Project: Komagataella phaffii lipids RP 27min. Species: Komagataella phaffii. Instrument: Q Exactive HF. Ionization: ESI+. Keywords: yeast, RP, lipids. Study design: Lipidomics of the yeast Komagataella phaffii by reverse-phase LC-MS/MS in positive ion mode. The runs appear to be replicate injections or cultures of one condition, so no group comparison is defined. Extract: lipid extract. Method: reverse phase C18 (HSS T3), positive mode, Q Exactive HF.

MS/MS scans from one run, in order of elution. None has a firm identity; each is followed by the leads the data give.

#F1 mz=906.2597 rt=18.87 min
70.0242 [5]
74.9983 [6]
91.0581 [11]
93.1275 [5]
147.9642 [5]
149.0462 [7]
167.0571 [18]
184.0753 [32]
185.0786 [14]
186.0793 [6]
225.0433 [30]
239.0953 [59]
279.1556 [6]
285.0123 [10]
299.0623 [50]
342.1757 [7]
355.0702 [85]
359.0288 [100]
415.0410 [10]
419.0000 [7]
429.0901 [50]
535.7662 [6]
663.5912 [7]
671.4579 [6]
Reads as siloxane background ion.

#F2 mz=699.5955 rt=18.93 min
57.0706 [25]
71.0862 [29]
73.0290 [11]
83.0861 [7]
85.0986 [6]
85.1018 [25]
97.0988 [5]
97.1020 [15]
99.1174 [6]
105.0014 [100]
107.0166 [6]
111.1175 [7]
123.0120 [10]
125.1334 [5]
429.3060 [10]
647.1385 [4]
Likely formula C42H82O5S ([M+H]+, ion C42H83O5S+). Likely class: Carboxylic acids and derivatives.
Ranked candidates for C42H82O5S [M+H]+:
- octadecyl 3-(3-octadecoxy-3-oxopropyl)sulfinylpropanoate, CCCCCCCCCCCCCCCCCCOC(=O)CCS(=O)CCC(=O)OCCCCCCCCCCCCCCCCCC 0.30
- CC(C)CCCCCCCCCCCCCCCOC(=O)CC[S+]([O-])CCC(=O)OCCCCCCCCCCCCCCCC(C)C (in silico) 0.03
- other 0.67
Peak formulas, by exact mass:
- 57.0706: C4H9+
- 71.0862: C5H11+
- 73.0290: C3H5O2+
- 83.0861: C6H11+
- 85.1018: C6H13+
- 97.1020: C7H13+
- 99.1174: C7H15+
- 105.0014: C3H5O2S+
- 107.0166: C3H7O2S+
- 111.1175: C8H15+
- 123.0120: C3H7O3S+
- 125.1334: C9H17+
- 429.3060: C24H45O4S+

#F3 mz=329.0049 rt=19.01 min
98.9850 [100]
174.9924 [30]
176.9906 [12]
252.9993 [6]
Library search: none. Candidate ion formulas, none certain: C6H11N4O8P2+ (76% of fragment height).

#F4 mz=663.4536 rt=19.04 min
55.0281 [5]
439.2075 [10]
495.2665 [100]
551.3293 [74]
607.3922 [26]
Ion formula C42H64O4P+; adduct and structure open. A better scan would help confirm this.

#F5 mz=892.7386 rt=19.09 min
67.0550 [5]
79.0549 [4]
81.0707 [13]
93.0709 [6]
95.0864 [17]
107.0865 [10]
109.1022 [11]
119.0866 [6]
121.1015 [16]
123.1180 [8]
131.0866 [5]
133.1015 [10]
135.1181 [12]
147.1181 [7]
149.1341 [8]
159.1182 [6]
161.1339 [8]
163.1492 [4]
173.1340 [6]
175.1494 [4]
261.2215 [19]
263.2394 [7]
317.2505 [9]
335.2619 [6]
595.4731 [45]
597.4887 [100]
Ion formula C57H98NO6+; adduct and structure open.

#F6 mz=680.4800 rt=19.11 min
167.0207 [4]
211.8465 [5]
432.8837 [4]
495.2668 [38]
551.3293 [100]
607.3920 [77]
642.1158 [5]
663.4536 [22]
Ion formula probably C42H67NO4P+. The call may need more than this one scan.

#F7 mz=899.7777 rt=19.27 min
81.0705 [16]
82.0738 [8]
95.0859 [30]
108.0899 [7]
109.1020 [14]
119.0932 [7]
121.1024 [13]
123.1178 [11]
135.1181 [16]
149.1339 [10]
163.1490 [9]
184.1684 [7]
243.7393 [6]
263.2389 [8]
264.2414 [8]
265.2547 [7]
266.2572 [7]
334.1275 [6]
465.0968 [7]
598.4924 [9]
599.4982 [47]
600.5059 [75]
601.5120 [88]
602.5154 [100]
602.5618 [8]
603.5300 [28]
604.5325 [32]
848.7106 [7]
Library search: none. No formula scored well. Low-mass fragments fit 163.1490 C12H19+, 149.1339 C11H17+, 135.1181 C10H15+, 123.1178 C9H15+, 121.1024 C9H13+, 109.1020 C8H13+, 95.0859 C7H11+, 81.0705 C6H9+.

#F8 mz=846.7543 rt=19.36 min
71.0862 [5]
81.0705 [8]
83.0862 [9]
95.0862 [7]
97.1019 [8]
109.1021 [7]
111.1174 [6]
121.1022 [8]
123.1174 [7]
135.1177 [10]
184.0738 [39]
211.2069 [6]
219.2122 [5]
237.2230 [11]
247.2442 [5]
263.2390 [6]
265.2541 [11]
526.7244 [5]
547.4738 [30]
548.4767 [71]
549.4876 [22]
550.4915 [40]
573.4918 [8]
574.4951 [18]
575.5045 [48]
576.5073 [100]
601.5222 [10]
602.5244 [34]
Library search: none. No formula scored well. Low-mass fragments fit 135.1177 C10H15+, 123.1174 C9H15+, 121.1022 C9H13+, 111.1174 C8H15+, 109.1021 C8H13+, 97.1019 C7H13+, 95.0862 C7H11+, 83.0862 C6H11+, 81.0705 C6H9+, 71.0862 C5H11+.

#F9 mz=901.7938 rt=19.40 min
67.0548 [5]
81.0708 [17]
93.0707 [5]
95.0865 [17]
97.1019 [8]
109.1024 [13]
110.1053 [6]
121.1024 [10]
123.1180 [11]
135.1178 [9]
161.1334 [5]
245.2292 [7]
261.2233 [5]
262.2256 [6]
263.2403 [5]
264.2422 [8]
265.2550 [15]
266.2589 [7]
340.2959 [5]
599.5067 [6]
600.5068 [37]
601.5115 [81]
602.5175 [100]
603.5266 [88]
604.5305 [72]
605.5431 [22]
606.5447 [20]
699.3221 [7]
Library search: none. No formula scored well. Low-mass fragments fit 161.1334 C12H17+, 135.1178 C10H15+, 123.1180 C9H15+, 121.1024 C9H13+, 109.1024 C8H13+, 97.1019 C7H13+, 95.0865 C7H11+, 81.0708 C6H9+, 67.0548 C5H7+.

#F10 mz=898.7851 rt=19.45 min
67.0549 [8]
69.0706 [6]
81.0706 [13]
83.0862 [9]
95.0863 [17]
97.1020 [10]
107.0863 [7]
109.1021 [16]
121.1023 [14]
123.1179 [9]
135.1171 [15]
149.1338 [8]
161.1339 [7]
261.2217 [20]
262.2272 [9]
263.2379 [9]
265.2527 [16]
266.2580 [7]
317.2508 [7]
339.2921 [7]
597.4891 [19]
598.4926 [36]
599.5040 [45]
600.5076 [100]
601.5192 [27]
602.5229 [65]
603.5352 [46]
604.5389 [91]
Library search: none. No formula scored well. Low-mass fragments fit 161.1339 C12H17+, 149.1338 C11H17+, 123.1179 C9H15+, 121.1023 C9H13+, 109.1021 C8H13+, 107.0863 C8H11+, 97.1020 C7H13+, 95.0863 C7H11+, 83.0862 C6H11+, 81.0706 C6H9+, 69.0706 C5H9+, 67.0549 C5H7+.

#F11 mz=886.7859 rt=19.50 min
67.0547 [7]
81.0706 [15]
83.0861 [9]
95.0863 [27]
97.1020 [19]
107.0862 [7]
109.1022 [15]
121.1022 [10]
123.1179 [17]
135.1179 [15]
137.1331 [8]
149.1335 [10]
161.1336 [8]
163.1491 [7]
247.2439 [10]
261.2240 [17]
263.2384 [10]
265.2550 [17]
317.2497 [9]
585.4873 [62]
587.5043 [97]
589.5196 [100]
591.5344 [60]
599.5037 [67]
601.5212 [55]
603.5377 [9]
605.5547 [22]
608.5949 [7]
Ion formula C56H104NO6+; adduct and structure open.

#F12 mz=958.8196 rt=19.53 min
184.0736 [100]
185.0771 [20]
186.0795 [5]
Ion formula probably C56H113NO8P+.

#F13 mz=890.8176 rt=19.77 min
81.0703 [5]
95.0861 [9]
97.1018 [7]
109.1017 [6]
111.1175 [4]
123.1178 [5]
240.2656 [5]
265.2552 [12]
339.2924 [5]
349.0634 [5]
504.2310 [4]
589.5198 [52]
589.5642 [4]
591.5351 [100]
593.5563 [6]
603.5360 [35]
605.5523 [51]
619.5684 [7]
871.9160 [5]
Ion formula probably C56H108NO6+. The call may need more than this one scan.

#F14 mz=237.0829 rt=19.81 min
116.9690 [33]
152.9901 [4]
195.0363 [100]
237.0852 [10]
Probably not a sample metabolite as such: calcium adduct ion, CaC8H21O3S+.

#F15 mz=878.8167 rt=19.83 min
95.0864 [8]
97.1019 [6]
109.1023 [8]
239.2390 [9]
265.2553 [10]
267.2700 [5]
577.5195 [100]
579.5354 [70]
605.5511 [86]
Ion formula C55H108NO6+; adduct and structure open.

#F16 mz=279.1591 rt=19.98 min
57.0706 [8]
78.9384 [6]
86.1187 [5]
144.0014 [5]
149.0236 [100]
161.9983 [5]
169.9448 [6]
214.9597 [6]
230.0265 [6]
Likely formula C16H22O4 ([M+H]+, ion C16H23O4+).

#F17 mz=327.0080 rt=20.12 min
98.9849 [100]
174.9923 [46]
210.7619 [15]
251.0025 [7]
Ion formula probably C9H19Cl3O4P+. The call may need more than this one scan.

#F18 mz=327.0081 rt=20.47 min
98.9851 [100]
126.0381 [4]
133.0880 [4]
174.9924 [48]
Ion formula probably C9H19Cl3O4P+. The call may need more than this one scan.

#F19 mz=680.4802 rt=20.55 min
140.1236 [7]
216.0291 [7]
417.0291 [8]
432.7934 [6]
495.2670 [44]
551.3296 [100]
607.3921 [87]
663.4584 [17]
Ion formula probably C42H67NO4P+. The call may need more than this one scan.
